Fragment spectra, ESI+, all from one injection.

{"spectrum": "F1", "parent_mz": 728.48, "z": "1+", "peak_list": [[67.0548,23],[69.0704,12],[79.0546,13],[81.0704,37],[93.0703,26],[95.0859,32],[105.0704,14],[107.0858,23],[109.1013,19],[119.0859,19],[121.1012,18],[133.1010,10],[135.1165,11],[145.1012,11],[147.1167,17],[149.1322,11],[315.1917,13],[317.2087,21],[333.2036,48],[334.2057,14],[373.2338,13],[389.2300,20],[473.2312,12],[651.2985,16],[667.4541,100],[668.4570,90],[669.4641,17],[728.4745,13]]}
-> Low-mass fragments fit 149.1322 C11H17+, 147.1167 C11H15+, 145.1012 C11H13+, 119.0859 C9H11+, 109.1013 C8H13+, 107.0858 C8H11+, 105.0704 C8H9+, 95.0859 C7H11+, 93.0703 C7H9+, 81.0704 C6H9+, 79.0546 C6H7+, 69.0704 C5H9+, 67.0548 C5H7+. Formula: undetermined. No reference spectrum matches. RT 468 s.

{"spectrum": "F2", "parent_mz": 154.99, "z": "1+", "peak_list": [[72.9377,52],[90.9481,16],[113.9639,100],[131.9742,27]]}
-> Reads as inorganic or metal-containing ion. (p = 0.80). RT 468 s.

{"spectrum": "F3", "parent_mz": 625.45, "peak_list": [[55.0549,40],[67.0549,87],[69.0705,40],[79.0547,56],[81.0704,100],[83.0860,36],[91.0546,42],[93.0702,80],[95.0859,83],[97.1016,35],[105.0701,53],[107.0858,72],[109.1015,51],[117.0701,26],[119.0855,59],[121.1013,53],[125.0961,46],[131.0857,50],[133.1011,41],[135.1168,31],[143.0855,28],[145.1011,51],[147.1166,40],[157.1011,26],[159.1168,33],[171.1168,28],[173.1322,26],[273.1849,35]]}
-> Low-mass fragments fit 173.1322 C13H17+, 171.1168 C13H15+, 159.1168 C12H15+, 157.1011 C12H13+, 147.1166 C11H15+, 145.1011 C11H13+, 143.0855 C11H11+, 131.0857 C10H11+, 119.0855 C9H11+, 117.0701 C9H9+, 109.1015 C8H13+, 107.0858 C8H11+, 105.0701 C8H9+, 97.1016 C7H13+, 95.0859 C7H11+, 93.0702 C7H9+, 91.0546 C7H7+, 83.0860 C6H11+, 81.0704 C6H9+, 79.0547 C6H7+, 69.0705 C5H9+, 67.0549 C5H7+, 55.0549 C4H7+. Commonly read as 91.0546 (benzyl or tropylium), though other structures fit. Formula: undetermined. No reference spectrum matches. RT 468 s.

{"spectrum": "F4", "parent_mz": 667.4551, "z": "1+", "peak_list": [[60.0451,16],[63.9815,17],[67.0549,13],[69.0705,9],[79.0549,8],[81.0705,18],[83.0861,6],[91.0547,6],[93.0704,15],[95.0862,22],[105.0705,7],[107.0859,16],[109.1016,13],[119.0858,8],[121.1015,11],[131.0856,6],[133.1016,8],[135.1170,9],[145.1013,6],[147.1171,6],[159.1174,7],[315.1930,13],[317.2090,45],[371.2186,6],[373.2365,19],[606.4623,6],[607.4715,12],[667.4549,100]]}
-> Low-mass fragments fit 159.1174 C12H15+, 147.1171 C11H15+, 145.1013 C11H13+, 131.0856 C10H11+, 119.0858 C9H11+, 109.1016 C8H13+, 107.0859 C8H11+, 105.0705 C8H9+, 95.0862 C7H11+, 93.0704 C7H9+, 91.0547 C7H7+, 83.0861 C6H11+, 81.0705 C6H9+, 79.0549 C6H7+, 69.0705 C5H9+, 67.0549 C5H7+, 60.0451 C2H6NO+. Formula: undetermined. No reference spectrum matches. RT 469 s.

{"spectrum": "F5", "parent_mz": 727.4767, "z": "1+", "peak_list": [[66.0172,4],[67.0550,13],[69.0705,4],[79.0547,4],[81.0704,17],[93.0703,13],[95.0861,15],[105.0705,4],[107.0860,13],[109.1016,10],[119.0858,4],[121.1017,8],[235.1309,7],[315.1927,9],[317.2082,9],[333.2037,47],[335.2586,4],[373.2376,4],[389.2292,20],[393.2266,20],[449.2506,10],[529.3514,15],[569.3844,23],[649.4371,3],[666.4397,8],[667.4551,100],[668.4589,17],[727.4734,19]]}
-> Low-mass fragments fit 109.1016 C8H13+, 107.0860 C8H11+, 95.0861 C7H11+, 93.0703 C7H9+, 81.0704 C6H9+, 67.0550 C5H7+. Formula: undetermined. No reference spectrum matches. RT 469 s.

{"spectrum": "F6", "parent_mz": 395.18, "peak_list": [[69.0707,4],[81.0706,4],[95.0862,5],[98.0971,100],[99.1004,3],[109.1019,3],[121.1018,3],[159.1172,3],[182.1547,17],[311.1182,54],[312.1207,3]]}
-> Low-mass fragments fit 98.0971 C6H12N+, 95.0862 C7H11+. Formula: undetermined. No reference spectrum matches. RT 470 s.

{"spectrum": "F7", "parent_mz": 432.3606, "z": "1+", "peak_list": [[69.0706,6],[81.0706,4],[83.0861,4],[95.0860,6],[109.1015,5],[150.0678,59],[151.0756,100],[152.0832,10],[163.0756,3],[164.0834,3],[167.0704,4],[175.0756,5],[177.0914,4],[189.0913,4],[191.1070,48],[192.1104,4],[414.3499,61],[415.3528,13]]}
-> Low-mass fragments fit 109.1015 C8H13+, 95.0860 C7H11+, 69.0706 C5H9+. Formula: undetermined. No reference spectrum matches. RT 471 s.

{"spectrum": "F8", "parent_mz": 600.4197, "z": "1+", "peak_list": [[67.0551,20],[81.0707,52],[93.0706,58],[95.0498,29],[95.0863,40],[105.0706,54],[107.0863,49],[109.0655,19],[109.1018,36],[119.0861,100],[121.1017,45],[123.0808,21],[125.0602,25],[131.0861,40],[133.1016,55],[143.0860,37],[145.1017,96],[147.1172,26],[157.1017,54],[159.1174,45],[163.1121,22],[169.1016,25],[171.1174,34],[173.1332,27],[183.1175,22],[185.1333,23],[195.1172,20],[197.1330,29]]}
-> Low-mass fragments fit 173.1332 C13H17+, 171.1174 C13H15+, 169.1016 C13H13+, 163.1121 C11H15O+, 159.1174 C12H15+, 157.1017 C12H13+, 147.1172 C11H15+, 145.1017 C11H13+, 143.0860 C11H11+, 131.0861 C10H11+, 125.0602 C7H9O2+, 123.0808 C8H11O+, 119.0861 C9H11+, 109.1018 C8H13+, 109.0655 C7H9O+, 107.0863 C8H11+, 105.0706 C8H9+, 95.0863 C7H11+, 95.0498 C6H7O+, 93.0706 C7H9+, 81.0707 C6H9+, 67.0551 C5H7+. Formula: undetermined. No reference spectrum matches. RT 472 s.

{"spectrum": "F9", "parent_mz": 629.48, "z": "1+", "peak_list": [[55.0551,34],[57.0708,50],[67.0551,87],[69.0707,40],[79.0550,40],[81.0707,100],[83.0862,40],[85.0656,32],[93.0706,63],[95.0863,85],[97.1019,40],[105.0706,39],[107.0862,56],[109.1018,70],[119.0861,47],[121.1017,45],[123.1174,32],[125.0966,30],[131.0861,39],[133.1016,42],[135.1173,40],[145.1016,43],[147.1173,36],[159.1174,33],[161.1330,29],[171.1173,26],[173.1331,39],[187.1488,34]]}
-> Low-mass fragments fit 173.1331 C13H17+, 171.1173 C13H15+, 161.1330 C12H17+, 159.1174 C12H15+, 147.1173 C11H15+, 145.1016 C11H13+, 131.0861 C10H11+, 125.0966 C8H13O+, 123.1174 C9H15+, 119.0861 C9H11+, 109.1018 C8H13+, 107.0862 C8H11+, 105.0706 C8H9+, 97.1019 C7H13+, 95.0863 C7H11+, 93.0706 C7H9+, 85.0656 C5H9O+, 83.0862 C6H11+, 81.0707 C6H9+, 79.0550 C6H7+, 69.0707 C5H9+, 67.0551 C5H7+, 55.0551 C4H7+. Formula: undetermined. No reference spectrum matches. RT 472 s.

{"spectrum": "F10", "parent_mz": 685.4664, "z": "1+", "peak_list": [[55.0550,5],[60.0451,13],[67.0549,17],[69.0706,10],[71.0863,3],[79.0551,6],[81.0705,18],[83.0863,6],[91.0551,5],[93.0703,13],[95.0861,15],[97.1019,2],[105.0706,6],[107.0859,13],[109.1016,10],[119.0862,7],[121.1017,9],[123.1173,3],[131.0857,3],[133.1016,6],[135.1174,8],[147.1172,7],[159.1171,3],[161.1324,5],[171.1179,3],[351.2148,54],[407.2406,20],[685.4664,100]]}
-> Low-mass fragments fit 171.1179 C13H15+, 161.1324 C12H17+, 159.1171 C12H15+, 147.1172 C11H15+, 131.0857 C10H11+, 119.0862 C9H11+, 109.1016 C8H13+, 107.0859 C8H11+, 105.0706 C8H9+, 95.0861 C7H11+, 93.0703 C7H9+, 91.0551 C7H7+, 83.0863 C6H11+, 81.0705 C6H9+, 79.0551 C6H7+, 71.0863 C5H11+, 69.0706 C5H9+, 67.0549 C5H7+, 60.0451 C2H6NO+, 55.0550 C4H7+. Formula: undetermined. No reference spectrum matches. RT 472 s.

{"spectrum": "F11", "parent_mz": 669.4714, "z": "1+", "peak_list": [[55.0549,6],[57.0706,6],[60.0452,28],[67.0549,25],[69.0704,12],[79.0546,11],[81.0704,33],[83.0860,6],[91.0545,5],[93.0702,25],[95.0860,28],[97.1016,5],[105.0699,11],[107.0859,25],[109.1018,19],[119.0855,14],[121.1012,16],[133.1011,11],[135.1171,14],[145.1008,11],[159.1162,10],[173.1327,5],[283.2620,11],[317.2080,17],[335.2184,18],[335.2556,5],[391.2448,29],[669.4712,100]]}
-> Low-mass fragments fit 173.1327 C13H17+, 145.1008 C11H13+, 119.0855 C9H11+, 109.1018 C8H13+, 107.0859 C8H11+, 105.0699 C8H9+, 97.1016 C7H13+, 95.0860 C7H11+, 93.0702 C7H9+, 91.0545 C7H7+, 83.0860 C6H11+, 81.0704 C6H9+, 79.0546 C6H7+, 69.0704 C5H9+, 67.0549 C5H7+, 60.0452 C2H6NO+, 57.0706 C4H9+, 55.0549 C4H7+. Formula: undetermined. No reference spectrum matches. RT 472 s.

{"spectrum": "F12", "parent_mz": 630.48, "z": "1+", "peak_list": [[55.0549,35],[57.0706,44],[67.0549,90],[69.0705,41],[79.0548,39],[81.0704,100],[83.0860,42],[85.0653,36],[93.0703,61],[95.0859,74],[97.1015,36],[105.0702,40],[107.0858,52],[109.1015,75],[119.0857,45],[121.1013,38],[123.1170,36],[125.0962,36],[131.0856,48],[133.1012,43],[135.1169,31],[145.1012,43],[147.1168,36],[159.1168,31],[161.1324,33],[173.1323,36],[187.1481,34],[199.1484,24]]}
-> Low-mass fragments fit 173.1323 C13H17+, 161.1324 C12H17+, 159.1168 C12H15+, 147.1168 C11H15+, 145.1012 C11H13+, 131.0856 C10H11+, 125.0962 C8H13O+, 123.1170 C9H15+, 119.0857 C9H11+, 109.1015 C8H13+, 107.0858 C8H11+, 105.0702 C8H9+, 97.1015 C7H13+, 95.0859 C7H11+, 93.0703 C7H9+, 85.0653 C5H9O+, 83.0860 C6H11+, 81.0704 C6H9+, 79.0548 C6H7+, 69.0705 C5H9+, 67.0549 C5H7+, 57.0706 C4H9+, 55.0549 C4H7+. Formula: undetermined. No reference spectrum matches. RT 473 s.

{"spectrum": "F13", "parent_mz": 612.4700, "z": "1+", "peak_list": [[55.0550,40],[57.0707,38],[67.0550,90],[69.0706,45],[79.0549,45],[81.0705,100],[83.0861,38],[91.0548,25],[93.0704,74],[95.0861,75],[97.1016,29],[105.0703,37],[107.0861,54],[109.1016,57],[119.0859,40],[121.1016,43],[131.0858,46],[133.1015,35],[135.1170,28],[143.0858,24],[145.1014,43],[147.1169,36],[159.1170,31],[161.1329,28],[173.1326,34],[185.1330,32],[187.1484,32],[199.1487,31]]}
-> Ion formula C39H63O5+; adduct and structure open. What was isolated is the M+1 isotope of that ion. (p = 0.94). RT 473 s.

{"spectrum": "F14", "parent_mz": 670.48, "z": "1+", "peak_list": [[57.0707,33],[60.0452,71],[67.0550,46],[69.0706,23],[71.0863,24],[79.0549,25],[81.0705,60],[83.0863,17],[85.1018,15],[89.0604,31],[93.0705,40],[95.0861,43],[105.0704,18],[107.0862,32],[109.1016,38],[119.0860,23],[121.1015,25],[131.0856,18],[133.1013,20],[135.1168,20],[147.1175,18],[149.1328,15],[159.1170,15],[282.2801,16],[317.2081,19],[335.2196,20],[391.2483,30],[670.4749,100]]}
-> Low-mass fragments fit 159.1170 C12H15+, 149.1328 C11H17+, 147.1175 C11H15+, 131.0856 C10H11+, 119.0860 C9H11+, 109.1016 C8H13+, 107.0862 C8H11+, 105.0704 C8H9+, 95.0861 C7H11+, 93.0705 C7H9+, 89.0604 C4H9O2+, 85.1018 C6H13+, 83.0863 C6H11+, 81.0705 C6H9+, 79.0549 C6H7+, 71.0863 C5H11+, 69.0706 C5H9+, 67.0550 C5H7+, 60.0452 C2H6NO+, 57.0707 C4H9+. Commonly read as 89.0604 (polyethylene glycol unit), though other structures fit. Formula: undetermined. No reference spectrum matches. RT 473 s.

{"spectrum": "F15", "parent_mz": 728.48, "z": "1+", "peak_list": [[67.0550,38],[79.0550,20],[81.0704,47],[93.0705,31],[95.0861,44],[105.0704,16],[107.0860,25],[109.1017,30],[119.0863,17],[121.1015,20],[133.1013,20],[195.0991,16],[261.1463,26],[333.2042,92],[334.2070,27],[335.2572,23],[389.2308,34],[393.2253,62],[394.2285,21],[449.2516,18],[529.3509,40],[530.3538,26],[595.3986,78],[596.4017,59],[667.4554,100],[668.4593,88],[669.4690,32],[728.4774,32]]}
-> Low-mass fragments fit 119.0863 C9H11+, 109.1017 C8H13+, 107.0860 C8H11+, 105.0704 C8H9+, 95.0861 C7H11+, 93.0705 C7H9+, 81.0704 C6H9+, 79.0550 C6H7+, 67.0550 C5H7+. Formula: undetermined. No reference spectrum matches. RT 475 s.

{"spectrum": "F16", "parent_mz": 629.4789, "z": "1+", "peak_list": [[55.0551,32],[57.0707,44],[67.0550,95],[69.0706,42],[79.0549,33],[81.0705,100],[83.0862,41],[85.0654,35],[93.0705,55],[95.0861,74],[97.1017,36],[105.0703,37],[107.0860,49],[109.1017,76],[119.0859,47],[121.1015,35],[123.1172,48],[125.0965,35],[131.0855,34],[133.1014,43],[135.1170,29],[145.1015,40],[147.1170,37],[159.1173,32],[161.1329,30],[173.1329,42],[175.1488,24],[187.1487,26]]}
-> Low-mass fragments fit 173.1329 C13H17+, 161.1329 C12H17+, 159.1173 C12H15+, 147.1170 C11H15+, 145.1015 C11H13+, 131.0855 C10H11+, 125.0965 C8H13O+, 123.1172 C9H15+, 119.0859 C9H11+, 109.1017 C8H13+, 107.0860 C8H11+, 105.0703 C8H9+, 97.1017 C7H13+, 95.0861 C7H11+, 93.0705 C7H9+, 85.0654 C5H9O+, 83.0862 C6H11+, 81.0705 C6H9+, 79.0549 C6H7+, 69.0706 C5H9+, 67.0550 C5H7+, 57.0707 C4H9+, 55.0551 C4H7+. Formula: undetermined. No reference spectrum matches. RT 475 s.

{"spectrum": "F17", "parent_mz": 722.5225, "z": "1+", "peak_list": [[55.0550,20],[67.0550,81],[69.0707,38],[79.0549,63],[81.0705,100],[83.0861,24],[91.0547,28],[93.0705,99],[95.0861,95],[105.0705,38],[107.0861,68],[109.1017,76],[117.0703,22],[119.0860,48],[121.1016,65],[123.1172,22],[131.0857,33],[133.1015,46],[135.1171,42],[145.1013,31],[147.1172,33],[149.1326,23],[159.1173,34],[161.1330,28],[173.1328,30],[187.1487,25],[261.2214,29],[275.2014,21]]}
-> Low-mass fragments fit 173.1328 C13H17+, 161.1330 C12H17+, 159.1173 C12H15+, 149.1326 C11H17+, 147.1172 C11H15+, 145.1013 C11H13+, 131.0857 C10H11+, 123.1172 C9H15+, 119.0860 C9H11+, 117.0703 C9H9+, 109.1017 C8H13+, 107.0861 C8H11+, 105.0705 C8H9+, 95.0861 C7H11+, 93.0705 C7H9+, 91.0547 C7H7+, 83.0861 C6H11+, 81.0705 C6H9+, 79.0549 C6H7+, 69.0707 C5H9+, 67.0550 C5H7+, 55.0550 C4H7+. Commonly read as 91.0547 (benzyl or tropylium), though other structures fit. Formula: undetermined. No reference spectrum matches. RT 475 s.

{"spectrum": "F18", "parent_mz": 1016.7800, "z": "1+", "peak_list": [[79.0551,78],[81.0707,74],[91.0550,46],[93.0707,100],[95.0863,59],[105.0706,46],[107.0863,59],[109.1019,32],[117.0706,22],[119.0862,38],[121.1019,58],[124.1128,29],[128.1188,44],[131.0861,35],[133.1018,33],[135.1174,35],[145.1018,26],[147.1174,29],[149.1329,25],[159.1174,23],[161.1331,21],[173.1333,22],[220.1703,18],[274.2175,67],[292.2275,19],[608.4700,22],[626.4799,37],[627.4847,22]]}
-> Low-mass fragments fit 173.1333 C13H17+, 161.1331 C12H17+, 159.1174 C12H15+, 149.1329 C11H17+, 147.1174 C11H15+, 145.1018 C11H13+, 131.0861 C10H11+, 124.1128 C8H14N+, 119.0862 C9H11+, 117.0706 C9H9+, 109.1019 C8H13+, 107.0863 C8H11+, 105.0706 C8H9+, 95.0863 C7H11+, 93.0707 C7H9+, 91.0550 C7H7+, 81.0707 C6H9+, 79.0551 C6H7+. Commonly read as 91.0550 (benzyl or tropylium), though other structures fit. Formula: undetermined. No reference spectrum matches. RT 476 s.

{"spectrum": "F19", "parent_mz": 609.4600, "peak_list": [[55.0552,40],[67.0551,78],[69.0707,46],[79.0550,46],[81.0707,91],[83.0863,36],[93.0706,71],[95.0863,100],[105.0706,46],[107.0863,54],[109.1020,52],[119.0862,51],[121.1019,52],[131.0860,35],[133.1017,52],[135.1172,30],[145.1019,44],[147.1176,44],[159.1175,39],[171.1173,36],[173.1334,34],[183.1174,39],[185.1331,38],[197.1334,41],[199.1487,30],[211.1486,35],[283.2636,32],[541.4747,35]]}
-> Low-mass fragments fit 173.1334 C13H17+, 171.1173 C13H15+, 159.1175 C12H15+, 147.1176 C11H15+, 145.1019 C11H13+, 131.0860 C10H11+, 119.0862 C9H11+, 109.1020 C8H13+, 107.0863 C8H11+, 105.0706 C8H9+, 95.0863 C7H11+, 93.0706 C7H9+, 83.0863 C6H11+, 81.0707 C6H9+, 79.0550 C6H7+, 69.0707 C5H9+, 67.0551 C5H7+. Formula: undetermined. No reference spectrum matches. RT 476 s.

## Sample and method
Organism or sample type: Euphorbiaceae
Mass spectrometer: Q-Exactive Plus
Preparation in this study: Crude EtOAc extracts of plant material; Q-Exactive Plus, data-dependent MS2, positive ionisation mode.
Setting: New Caledonia
Method: Q-Exactive Plus, ddMS2, positive mode
Material: plant crude extract
Extract: ethyl acetate
Project: New Caledonian Euphorbiaceae part1
Keywords: euphorbiaceae, new-caledonia
